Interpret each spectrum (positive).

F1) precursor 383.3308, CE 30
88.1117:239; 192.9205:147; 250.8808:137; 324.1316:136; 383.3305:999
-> Tentative composition C27H43O+. A better scan would help confirm this. The spectrum may be mixed. tR 19.6 min.

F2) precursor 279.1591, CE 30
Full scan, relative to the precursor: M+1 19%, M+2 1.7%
57.0698:35; 149.0232:999 (C8H5O3+ (C8H18O lost))
-> [M+H]+ of C16H22O4; best candidate, uncertain: MEHP, CCCCC(CC)COC(=O)c1ccccc1C(=O)O. Class: Benzene and substituted derivatives. tR 19.6 min.
Chance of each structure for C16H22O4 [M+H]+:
  MEHP, CCCCC(CC)COC(=O)c1ccccc1C(=O)O (0.65)
  Octyl hydrogen phthalate, CCCCCCCCOC(=O)c1ccccc1C(=O)O (0.04)
  other (0.31)

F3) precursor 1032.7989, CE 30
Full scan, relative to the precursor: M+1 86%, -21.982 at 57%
310.3130:370; 341.3034:429; 625.5176:999 (C41H69O4+); 641.6025:165 (C47H77+)
-> Tentative composition C61H111NO9P+. tR 19.6 min.

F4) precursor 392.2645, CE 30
57.0698:97 (C4H9+); 71.0856:142 (C5H11+); 88.1121:108 (C5H14N+); 149.0232:999 (C8H5O3+); 150.0266:330; 167.0339:130 (C8H7O4+); 168.0377:47
-> Tentative composition C19H38NO7+. This ion alone may not settle the call. The spectrum may be mixed. tR 19.6 min.

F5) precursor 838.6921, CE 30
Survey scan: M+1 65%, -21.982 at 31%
95.0850:932 (C7H11+); 97.1009:716 (C7H13+); 105.0696:683 (C8H9+); 121.1015:999 (C9H13+); 520.4424:982; 824.8260:548
-> Tentative composition C53H92NO6+. tR 19.6 min.

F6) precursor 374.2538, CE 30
59.0603:286; 88.1121:999 (C5H14N+); 102.1278:521 (C6H16N+); 118.1223:331 (C6H16NO+); 157.1556:291; 170.8290:272; 299.3385:284
-> Tentative composition C19H36NO6+. A better scan would help confirm this. The spectrum may be mixed. tR 19.6 min.

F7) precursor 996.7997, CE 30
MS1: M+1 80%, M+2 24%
109.1013:78 (C8H13+); 123.1172:46 (C9H15+); 172.1689:44 (C10H22NO+); 263.2345:43; 310.3099:404 (C20H40NO+); 408.2891:45 (C27H38NO2+); 589.5193:999 (C38H69O4+); 590.5225:121; 603.5289:58; 839.5485:44
-> Tentatively CCCCCC=CCC=CCCCCCCCC(=O)OC(COC(=O)CCCCCCCCCCCCCCCC)COP(=O)(O)OCCNC(=O)CCCCCCCCCCCCCCCCC or a related isomer (C58H110NO9P, [M+H]+). tR 19.6 min.
Chance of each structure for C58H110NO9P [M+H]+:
  CCCCCC=CCC=CCCCCCCCC(=O)OC(COC(=O)CCCCCCCCCCCCCCCC)COP(=O)(O)OCCNC(=O)CCCCCCCCCCCCCCCCC (0.19)
  CCCCCC=CCC=CCCCCCCCC(=O)OCC(COP(=O)(O)OCCNC(=O)CCCCCCCCCCCCCCCCC)OC(=O)CCCCCCCCCCCCCCCC (0.13)
  other (0.68)

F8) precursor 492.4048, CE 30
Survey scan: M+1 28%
59.0606:57; 88.1121:100 (C5H14N+); 100.8997:30; 102.1275:999 (C6H16N+); 105.0519:31; 295.1611:31
-> Tentative composition C30H54NO4+. tR 19.6 min.

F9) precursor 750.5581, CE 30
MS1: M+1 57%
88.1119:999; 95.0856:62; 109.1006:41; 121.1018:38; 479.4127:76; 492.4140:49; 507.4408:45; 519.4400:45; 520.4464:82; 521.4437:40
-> Small ions: 95.0856 C7H11+, 88.1119 C5H14N+. tR 19.6 min.

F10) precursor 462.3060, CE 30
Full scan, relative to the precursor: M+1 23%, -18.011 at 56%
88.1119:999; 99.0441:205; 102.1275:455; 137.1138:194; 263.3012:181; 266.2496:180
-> Small ions: 102.1275 C6H16N+, 99.0441 C5H7O2+, 88.1119 C5H14N+. Candidate ion formulas, none certain: C23H44NO8+, score 0.48. tR 19.6 min.

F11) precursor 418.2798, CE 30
74.0962:315 (C4H12N+); 85.0859:175; 88.1121:999 (C5H14N+); 102.1281:229 (C6H16N+); 274.3119:223
-> Tentative composition C21H40NO7+. A better scan would help confirm this. The spectrum may be mixed. tR 19.6 min.

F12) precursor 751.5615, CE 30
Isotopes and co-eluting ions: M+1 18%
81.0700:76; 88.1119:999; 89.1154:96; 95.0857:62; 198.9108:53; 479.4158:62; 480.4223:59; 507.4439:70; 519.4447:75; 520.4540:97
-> Small ions: 95.0857 C7H11+, 88.1119 C5H14N+, 81.0700 C6H9+. tR 19.6 min.

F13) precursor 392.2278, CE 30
57.0699:89 (C4H9+); 71.0855:165 (C5H11+); 88.1122:86; 149.0231:999 (C8H5O3+); 150.0264:420; 167.0341:124 (C8H7O4+); 168.0376:61
-> Tentative composition C18H34NO8+. This spectrum alone may not be enough to confirm it. The spectrum may be mixed. tR 19.6 min.

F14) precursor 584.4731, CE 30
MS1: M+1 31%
70.8980:145; 88.1120:187; 89.0596:673 (C4H9O2+); 102.1276:172; 106.0406:166 (C7H6O+•); 133.0861:999 (C6H13O3+); 177.1126:226 (C8H17O4+); 299.3225:164; 371.2282:221; 517.0341:166
-> Tentatively CCCCCCCCCCCCCCOCCOCCOCCOCCOCCOCCOCCOCCO or a related isomer (C30H62O9, [M+NH4]+). Class: Organooxygen compounds. tR 19.6 min.
Chance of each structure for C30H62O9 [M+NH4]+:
  CCCCCCCCCCCCCCOCCOCCOCCOCCOCCOCCOCCOCCO (0.57)
  other (0.43)

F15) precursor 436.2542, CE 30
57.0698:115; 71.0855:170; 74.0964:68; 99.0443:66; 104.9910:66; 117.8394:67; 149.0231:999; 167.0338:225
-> Small ions: 99.0443 C5H7O2+, 74.0964 C4H12N+, 71.0855 C5H11+, 57.0698 C4H9+. The spectrum may be mixed. tR 19.6 min.

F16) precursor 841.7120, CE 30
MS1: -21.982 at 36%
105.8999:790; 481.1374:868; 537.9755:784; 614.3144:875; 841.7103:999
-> Tentative composition C53H94NO6+. What was isolated is the M+1 isotope of that ion. tR 19.6 min.

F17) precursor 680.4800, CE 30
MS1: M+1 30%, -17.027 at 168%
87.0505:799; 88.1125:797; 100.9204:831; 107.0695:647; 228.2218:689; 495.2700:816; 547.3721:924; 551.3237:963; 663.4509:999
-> Tentative composition C42H67NO4P+. tR 19.6 min.

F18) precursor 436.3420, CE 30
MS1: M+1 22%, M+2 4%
57.0698:76 (C4H9+); 59.0603:40; 71.0854:152 (C5H11+); 74.0963:46; 88.1119:49; 149.0232:999 (C8H5O3+); 167.0336:223 (C8H7O4+)
-> C26H46NO4+; most likely C26H42O4 as [M+NH4]+. No structure assigned. tR 19.6 min.
Chance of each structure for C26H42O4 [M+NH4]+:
  Dinonyl phthalate, CCCCCCCCCOC(=O)c1ccccc1C(=O)OCCCCCCCCC (0.11)
  Octyl decyl phthalate, CCCCCCCCCCOC(=O)c1ccccc1C(=O)OCCCCCCCC (0.05)
  1-O-heptyl 2-O-undecyl benzene-1,2-dicarboxylate, CCCCCCCCCCCOC(=O)c1ccccc1C(=O)OCCCCCCC (0.04)
  bis(2-ethylheptyl) benzene-1,2-dicarboxylate, CCCCCC(CC)COC(=O)c1ccccc1C(=O)OCC(CC)CCCCC (0.03)
  other (0.77)

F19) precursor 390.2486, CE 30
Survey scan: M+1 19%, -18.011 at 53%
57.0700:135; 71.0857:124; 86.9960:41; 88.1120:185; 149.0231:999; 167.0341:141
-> Small ions: 88.1120 C5H14N+, 71.0857 C5H11+, 57.0700 C4H9+. tR 19.6 min.

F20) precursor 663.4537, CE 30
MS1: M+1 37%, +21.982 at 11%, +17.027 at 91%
88.1120:53; 406.8745:35; 439.2028:279 (C26H32O4P+); 495.2652:999 (C30H40O4P+ (C12H24 lost)); 496.2688:93; 551.3297:566; 607.3914:270 (C38H56O4P+ (C4H8 lost))
-> Likely Tris(2,4-di-tert-butylphenyl)phosphate, CC(C)(C)c1ccc(OP(=O)(Oc2ccc(C(C)(C)C)cc2C(C)(C)C)Oc2ccc(C(C)(C)C)cc2C(C)(C)C)c(C(C)(C)C)c1 (C42H63O4P, [M+H]+). tR 19.6 min.
Chance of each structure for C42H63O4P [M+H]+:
  Tris(2,4-di-tert-butylphenyl)phosphate, CC(C)(C)c1ccc(OP(=O)(Oc2ccc(C(C)(C)C)cc2C(C)(C)C)Oc2ccc(C(C)(C)C)cc2C(C)(C)C)c(C(C)(C)C)c1 (0.82)
  other (0.18)

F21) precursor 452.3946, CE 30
88.1120:609; 89.0594:472; 112.0625:345; 133.0857:999; 239.1484:774 (C10H23O6+)
-> Tentative composition C24H54NO6+. The spectrum may be mixed. tR 19.6 min.

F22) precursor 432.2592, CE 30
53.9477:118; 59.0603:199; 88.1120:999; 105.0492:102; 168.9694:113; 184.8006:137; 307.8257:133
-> Small ions: 88.1120 C5H14N+, 59.0603 C2H7N2+. The spectrum may be mixed. tR 19.6 min.

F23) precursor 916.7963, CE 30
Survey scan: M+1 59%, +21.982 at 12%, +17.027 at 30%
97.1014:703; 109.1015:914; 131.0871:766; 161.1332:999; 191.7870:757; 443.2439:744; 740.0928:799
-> Tentative composition C57H106NO7+. A better scan would help confirm this. tR 19.6 min.

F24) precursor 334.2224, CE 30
97.0650:907 (C6H9O+); 97.9100:652; 101.0597:999 (C5H9O2+); 113.0598:880 (C6H9O2+); 198.2551:616
-> Tentative composition C16H32NO6+. The spectrum may be mixed. tR 19.6 min.

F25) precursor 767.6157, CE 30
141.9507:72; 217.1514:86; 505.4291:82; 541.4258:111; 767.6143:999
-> Tentative composition C47H84NaO6+. A better scan would help confirm this. The spectrum may be mixed. tR 19.6 min.

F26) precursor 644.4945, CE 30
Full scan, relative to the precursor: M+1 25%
89.0595:851 (C4H9O2+); 133.0862:999 (C6H13O3+); 177.1122:238 (C8H17O4+); 432.0494:232; 491.4276:179
-> Tentatively CCCCCCCCCCCCOCCOCCOCCOCCOCCOCCOCCOCCOCCOCCO or a related isomer (C32H66O11, [M+NH4]+). Class: Organooxygen compounds. tR 19.6 min.
Chance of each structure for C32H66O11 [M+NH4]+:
  CCCCCCCCCCCCOCCOCCOCCOCCOCCOCCOCCOCCOCCOCCO (0.52)
  CCCCCCOCCOCCOCCOCCOCCOCCOCCOCCOCCOCCOCCCCCC (0.07)
  other (0.41)

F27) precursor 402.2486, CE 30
59.0606:183; 65.9380:171; 69.8777:186; 88.1118:999 (C5H14N+); 102.1276:549 (C6H16N+); 206.8484:161
-> Tentative composition C20H36NO7+. This ion alone may not settle the call. The spectrum may be mixed. tR 19.6 min.

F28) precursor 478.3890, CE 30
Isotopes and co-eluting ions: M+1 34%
88.1119:999 (C5H14N+)
-> Tentative composition C29H52NO4+. tR 19.6 min.

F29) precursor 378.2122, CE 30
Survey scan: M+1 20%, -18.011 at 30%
57.9957:507; 74.0965:772 (C4H12N+); 88.1121:999 (C5H14N+); 141.0916:569 (C8H13O2+)
-> Tentative composition C17H32NO8+. A better scan would help confirm this. tR 19.6 min.

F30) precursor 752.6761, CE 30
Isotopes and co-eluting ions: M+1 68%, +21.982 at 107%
88.1119:999; 109.1017:202 (C8H13+); 185.0802:177 (C9H13O4+); 200.9222:166; 376.9731:185; 412.8474:179; 508.4467:249
-> Ion formula C46H90NO6+; adduct and structure open. Class: Glycerolipids. A better scan would help confirm this. tR 19.7 min.

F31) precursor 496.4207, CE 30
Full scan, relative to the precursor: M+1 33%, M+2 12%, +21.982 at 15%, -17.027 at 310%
59.0605:261; 88.1119:287; 89.0598:999; 123.0814:216; 133.0857:890; 264.7231:195; 283.1750:615 (C12H27O7+); 467.2394:200
-> Tentative composition C26H58NO7+. tR 19.7 min.

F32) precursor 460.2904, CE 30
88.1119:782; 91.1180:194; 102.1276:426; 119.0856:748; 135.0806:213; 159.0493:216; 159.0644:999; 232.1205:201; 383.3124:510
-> Small ions: 135.0806 C9H11O+, 119.0856 C9H11+, 102.1276 C6H16N+, 88.1119 C5H14N+. The spectrum may be mixed. tR 19.7 min.

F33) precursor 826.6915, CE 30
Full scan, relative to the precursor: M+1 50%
95.0859:622 (C7H11+); 109.1010:560 (C8H13+); 121.1015:711 (C9H13+); 123.1168:456 (C9H15+); 135.1165:452 (C10H15+); 505.4255:767 (C32H57O4+); 507.4390:660 (C32H59O4+); 527.8099:397; 569.4615:999; 583.4694:999 (C38H63O4+)
-> Ion formula C52H92NO6+; adduct and structure open. tR 19.7 min.

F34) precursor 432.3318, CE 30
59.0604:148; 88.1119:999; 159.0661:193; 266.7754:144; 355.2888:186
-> Small ions: 159.0661 C8H7N4+, 88.1119 C5H14N+, 59.0604 C2H7N2+. Candidate ion formulas, none certain: C23H46NO6+, score 0.11. The spectrum may be mixed. tR 19.7 min.

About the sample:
Sample origin: Caenorhabditis elegans
MS platform: Thermo Orbitrap ID-X Tribrid
Method: positive mode lipidomics, C18
Material: whole worms (day 1 adults)
Medium: NGM plates with OP50, 51 mM NaCl
Genotype: osm-8(dr170) mutant
Time: day 1 adult
Sample: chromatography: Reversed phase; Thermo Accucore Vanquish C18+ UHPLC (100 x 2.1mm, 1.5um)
Dataset: Soma to neuron communication links stress adaptation to stress avoidance behavior
